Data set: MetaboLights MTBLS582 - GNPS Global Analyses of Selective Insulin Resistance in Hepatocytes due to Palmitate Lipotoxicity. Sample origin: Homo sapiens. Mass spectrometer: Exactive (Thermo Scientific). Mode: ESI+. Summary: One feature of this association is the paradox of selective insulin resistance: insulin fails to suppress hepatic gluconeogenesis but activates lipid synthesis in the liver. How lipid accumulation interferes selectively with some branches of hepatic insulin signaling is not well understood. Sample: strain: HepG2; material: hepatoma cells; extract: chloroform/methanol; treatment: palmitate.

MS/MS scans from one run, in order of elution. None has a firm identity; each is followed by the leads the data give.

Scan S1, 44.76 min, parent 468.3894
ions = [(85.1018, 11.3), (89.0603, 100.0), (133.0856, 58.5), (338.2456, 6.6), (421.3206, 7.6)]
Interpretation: Tentative composition C24H54NO7+.
Fragment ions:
  85.1018 C6H13+
Candidates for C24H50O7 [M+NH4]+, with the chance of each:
  Hexaethylene glycol monododecyl ether, CCCCCCCCCCCCOCCOCCOCCOCCOCCOCCO, p=0.30
  something else, p=0.70

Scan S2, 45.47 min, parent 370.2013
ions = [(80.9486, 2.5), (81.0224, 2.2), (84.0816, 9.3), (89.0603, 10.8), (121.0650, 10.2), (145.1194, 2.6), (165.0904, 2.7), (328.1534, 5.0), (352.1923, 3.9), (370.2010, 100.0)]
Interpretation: Formula candidates: C22H28NO4+ 0.95. Top candidate: [M+H]+ of C22H27NO4. Under C22H28NO4+: fragment formulas: 352.1923 C22H26NO3+, 121.0650 C8H9O+, 84.0816 C5H10N+. Precursor loses H2O to 352.1923.

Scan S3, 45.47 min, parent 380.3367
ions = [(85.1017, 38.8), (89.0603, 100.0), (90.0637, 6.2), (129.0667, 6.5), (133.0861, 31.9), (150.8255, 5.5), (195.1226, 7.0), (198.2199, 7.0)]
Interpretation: Likely 3,6,9,12-Tetraoxatetracosan-1-ol, CCCCCCCCCCCCOCCOCCOCCOCCO or a close isomer (C20H42O5, [M+NH4]+). Class: Organooxygen compounds.
Fragment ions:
  85.1017 C6H13+
  195.1226 C8H19O5+
Candidates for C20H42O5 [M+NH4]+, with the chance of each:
  3,6,9,12-Tetraoxatetracosan-1-ol, CCCCCCCCCCCCOCCOCCOCCOCCO, p=0.13
  something else, p=0.87

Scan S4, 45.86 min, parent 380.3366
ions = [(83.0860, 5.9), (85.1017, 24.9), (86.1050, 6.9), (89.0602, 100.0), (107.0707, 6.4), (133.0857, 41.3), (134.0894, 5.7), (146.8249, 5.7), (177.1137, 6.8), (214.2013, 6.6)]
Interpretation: Likely 3,6,9,12-Tetraoxatetracosan-1-ol, CCCCCCCCCCCCOCCOCCOCCOCCO or a close isomer (C20H42O5, [M+NH4]+). Class: Organooxygen compounds.
Fragment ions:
  83.0860 C6H11+
  85.1017 C6H13+
  107.0707 C4H11O3+
Candidates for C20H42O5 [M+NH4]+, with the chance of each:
  3,6,9,12-Tetraoxatetracosan-1-ol, CCCCCCCCCCCCOCCOCCOCCOCCO, p=0.13
  something else, p=0.87
